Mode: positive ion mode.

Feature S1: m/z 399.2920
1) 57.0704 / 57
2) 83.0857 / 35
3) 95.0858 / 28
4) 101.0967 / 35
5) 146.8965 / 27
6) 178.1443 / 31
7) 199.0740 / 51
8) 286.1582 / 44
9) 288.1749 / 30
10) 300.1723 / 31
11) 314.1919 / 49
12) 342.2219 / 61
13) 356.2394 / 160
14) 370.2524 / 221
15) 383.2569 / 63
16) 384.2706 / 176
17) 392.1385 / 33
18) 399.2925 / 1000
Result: By mass alone: 101.0967 C6H13O+, 95.0858 C7H11+, 83.0857 C6H11+, 57.0704 C4H9+. Observed at 6.3 min.

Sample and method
Source given for the study: environmental samples
MS platform: Q Exactive
Preparation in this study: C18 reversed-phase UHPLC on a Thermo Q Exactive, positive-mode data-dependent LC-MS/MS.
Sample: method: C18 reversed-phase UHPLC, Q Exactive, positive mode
Title: EMP 500 Metabolomics
